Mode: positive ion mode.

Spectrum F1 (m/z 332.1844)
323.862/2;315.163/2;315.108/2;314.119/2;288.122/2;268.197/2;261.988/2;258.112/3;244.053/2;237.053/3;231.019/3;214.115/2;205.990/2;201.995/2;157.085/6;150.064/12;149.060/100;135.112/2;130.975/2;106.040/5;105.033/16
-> Tentative composition C19H26NO4+. A better scan would help confirm this. Estimated probability 0.70. RT 0.9 min.
Peak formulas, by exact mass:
157.085 C8H13O3+ (C11H13NO lost)
149.060 C9H9O2+ (C10H17NO2 lost)
105.033 C7H5O+

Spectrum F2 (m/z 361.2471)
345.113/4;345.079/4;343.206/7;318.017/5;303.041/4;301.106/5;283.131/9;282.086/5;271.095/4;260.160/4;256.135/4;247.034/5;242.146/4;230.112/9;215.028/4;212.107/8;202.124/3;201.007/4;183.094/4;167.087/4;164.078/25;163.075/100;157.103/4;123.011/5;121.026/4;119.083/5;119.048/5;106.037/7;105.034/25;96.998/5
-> Tentative composition C21H33N2O3+. Estimated probability 0.60. RT 1.4 min.
Peak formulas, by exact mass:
163.075 C10H11O2+ (C11H22N2O lost)
121.026 C7H5O2+
119.048 C8H7O+
105.034 C7H5O+

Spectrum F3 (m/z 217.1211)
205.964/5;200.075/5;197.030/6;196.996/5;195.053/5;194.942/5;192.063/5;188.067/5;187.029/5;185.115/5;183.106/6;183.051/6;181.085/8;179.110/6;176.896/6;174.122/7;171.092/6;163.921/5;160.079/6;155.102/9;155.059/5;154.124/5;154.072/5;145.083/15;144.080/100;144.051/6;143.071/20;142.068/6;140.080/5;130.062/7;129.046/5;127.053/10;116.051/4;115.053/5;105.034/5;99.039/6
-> Tentative composition C14H17O2+. May be an in-source fragment. Much of the strong signal is not assigned to this ion. RT 1.9 min.

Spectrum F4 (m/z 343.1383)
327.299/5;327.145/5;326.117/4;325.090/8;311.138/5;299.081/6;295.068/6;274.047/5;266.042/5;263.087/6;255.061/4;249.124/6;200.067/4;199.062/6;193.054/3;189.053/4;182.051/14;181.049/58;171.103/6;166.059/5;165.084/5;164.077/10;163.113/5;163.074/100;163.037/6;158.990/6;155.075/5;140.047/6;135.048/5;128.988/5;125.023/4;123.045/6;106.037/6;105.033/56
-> Tentative composition C16H23O8+. This ion alone may not settle the call. Estimated probability 0.67. RT 2.0 min.
Peak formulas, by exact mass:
255.061 C15H11O4+ (CH12O4 lost)
181.049 C9H9O4+ (C7H14O4 lost)
171.103 C9H15O3+ (C7H8O5 lost)
163.113 C11H15O+ (C5H8O7 lost)
163.074 C10H11O2+ (C6H12O6 lost)
163.037 C9H7O3+ (C7H16O5 lost)
158.990 C5H3O6+ (C11H20O2 lost)
125.023 C6H5O3+
123.045 C7H7O2+
105.033 C7H5O+

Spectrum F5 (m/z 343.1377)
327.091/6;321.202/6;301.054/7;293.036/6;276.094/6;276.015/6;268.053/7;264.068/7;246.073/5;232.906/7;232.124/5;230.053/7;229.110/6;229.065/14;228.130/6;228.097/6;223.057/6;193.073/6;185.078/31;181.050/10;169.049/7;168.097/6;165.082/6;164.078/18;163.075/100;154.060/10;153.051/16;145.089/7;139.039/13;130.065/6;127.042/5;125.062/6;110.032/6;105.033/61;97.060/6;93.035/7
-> Tentative composition C16H23O8+. This ion alone may not settle the call. Estimated probability 0.54. RT 2.2 min.
Peak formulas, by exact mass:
223.057 C11H11O5+ (C5H12O3 lost)
185.078 C9H13O4+ (C7H10O4 lost)
181.050 C9H9O4+ (C7H14O4 lost)
169.049 C8H9O4+ (C8H14O4 lost)
163.075 C10H11O2+ (C6H12O6 lost)
139.039 C7H7O3+
105.033 C7H5O+
93.035 C6H5O+

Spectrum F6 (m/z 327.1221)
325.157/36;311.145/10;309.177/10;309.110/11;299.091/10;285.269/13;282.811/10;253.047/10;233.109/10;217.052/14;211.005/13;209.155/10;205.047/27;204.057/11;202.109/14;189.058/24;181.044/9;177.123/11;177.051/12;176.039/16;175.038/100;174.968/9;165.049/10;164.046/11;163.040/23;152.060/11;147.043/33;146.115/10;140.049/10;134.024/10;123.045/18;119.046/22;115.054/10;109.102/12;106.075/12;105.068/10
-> Tentative composition C19H19O5+. Estimated probability 0.81. RT 2.6 min.
Peak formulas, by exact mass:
309.110 C19H17O4+ (H2O lost)
299.091 C17H15O5+ (C2H4 lost)
253.047 C15H9O4+ (C4H10O lost)
205.047 C11H9O4+ (C8H10O lost)
175.038 C10H7O3+ (C9H12O2 lost)
163.040 C9H7O3+ (C10H12O2 lost)
147.043 C9H7O2+ (C10H12O3 lost)
123.045 C7H7O2+
115.054 C9H7+
109.102 C8H13+
105.068 C8H9+

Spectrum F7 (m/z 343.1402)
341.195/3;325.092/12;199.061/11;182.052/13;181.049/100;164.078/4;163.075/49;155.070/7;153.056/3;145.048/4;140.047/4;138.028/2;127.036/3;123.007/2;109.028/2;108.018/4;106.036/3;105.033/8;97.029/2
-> Tentative composition C17H19N4O4+. A better scan would help confirm this. Estimated probability 0.75. RT 2.8 min.
Peak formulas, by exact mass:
199.061 C10H7N4O+ (C7H12O3 lost)
163.075 C10H11O2+ (C7H8N4O2 lost)
155.070 C8H11O3+ (C9H8N4O lost)
105.033 C7H5O+

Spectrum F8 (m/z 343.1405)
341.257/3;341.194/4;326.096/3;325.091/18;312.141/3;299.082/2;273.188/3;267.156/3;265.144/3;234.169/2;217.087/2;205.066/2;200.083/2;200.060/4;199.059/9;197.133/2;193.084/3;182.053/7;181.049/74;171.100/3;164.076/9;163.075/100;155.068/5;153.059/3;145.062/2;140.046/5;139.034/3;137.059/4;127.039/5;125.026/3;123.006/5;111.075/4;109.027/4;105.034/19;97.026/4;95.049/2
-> Tentative composition C17H19N4O4+. A better scan would help confirm this. Estimated probability 0.75. RT 2.9 min.
Peak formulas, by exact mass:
199.059 C10H7N4O+ (C7H12O3 lost)
163.075 C10H11O2+ (C7H8N4O2 lost)
155.068 C8H11O3+ (C9H8N4O lost)
127.039 C6H7O3+
105.034 C7H5O+

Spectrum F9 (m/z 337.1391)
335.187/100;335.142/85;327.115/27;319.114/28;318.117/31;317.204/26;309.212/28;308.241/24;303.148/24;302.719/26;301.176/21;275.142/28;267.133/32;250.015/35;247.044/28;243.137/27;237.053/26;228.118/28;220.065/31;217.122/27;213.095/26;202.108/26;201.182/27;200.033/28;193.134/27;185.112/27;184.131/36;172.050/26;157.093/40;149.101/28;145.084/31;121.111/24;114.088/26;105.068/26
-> Tentative composition C19H22NaO4+. This ion alone may not settle the call. RT 3.1 min.

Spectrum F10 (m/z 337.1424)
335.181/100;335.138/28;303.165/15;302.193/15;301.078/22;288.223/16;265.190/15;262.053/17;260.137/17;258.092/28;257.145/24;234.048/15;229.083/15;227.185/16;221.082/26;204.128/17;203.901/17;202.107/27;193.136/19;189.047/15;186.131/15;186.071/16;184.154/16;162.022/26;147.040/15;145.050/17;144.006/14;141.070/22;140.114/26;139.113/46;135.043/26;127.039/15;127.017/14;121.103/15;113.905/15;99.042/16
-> Tentative composition C19H22NaO4+. This ion alone may not settle the call. RT 3.1 min.

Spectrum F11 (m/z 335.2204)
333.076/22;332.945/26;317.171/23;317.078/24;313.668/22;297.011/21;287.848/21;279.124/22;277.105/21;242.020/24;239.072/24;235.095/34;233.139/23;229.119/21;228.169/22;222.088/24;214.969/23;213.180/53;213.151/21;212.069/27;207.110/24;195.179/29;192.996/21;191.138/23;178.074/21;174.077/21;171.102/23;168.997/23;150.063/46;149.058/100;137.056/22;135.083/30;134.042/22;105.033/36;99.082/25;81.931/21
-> Tentative composition C18H32NaO4+. This ion alone may not settle the call. RT 3.3 min.

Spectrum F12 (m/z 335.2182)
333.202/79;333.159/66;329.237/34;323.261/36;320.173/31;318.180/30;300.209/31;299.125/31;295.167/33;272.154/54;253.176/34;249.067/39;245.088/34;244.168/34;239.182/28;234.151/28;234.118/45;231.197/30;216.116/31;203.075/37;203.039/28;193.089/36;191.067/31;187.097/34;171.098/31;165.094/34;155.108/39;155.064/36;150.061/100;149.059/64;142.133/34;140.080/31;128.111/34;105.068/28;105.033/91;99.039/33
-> Tentative composition C20H31O4+. A better scan would help confirm this. Much of the strong signal is not assigned to this ion. RT 3.7 min.

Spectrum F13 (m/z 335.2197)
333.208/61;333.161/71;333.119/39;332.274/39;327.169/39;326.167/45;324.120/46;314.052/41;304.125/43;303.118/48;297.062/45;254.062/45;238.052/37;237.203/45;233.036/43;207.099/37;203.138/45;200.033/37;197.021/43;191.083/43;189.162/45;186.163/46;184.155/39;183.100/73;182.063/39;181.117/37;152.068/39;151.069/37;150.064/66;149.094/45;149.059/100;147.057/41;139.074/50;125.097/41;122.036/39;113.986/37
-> Tentative composition C20H31O4+. A better scan would help confirm this. Much of the strong signal is not assigned to this ion. RT 3.8 min.

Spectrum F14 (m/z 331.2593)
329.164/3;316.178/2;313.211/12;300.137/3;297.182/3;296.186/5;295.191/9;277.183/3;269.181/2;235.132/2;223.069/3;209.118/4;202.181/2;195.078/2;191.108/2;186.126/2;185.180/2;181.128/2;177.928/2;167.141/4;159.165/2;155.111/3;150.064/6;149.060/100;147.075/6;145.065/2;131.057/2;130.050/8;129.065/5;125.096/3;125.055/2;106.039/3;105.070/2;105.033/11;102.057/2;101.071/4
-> Tentative composition C20H36NaO2+. This ion alone may not settle the call. RT 3.9 min.

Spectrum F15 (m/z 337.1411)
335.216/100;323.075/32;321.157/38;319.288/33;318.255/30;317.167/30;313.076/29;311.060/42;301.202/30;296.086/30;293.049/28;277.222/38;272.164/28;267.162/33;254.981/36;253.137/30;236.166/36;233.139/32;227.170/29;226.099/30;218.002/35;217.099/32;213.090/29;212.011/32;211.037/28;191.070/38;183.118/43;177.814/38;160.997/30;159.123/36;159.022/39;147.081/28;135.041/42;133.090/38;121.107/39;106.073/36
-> Tentative composition C19H22NaO4+. This ion alone may not settle the call. RT 4.2 min.

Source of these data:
Organism or sample type: Homo sapiens
Mass spectrometer: maXis
Material: skin swab
Dataset: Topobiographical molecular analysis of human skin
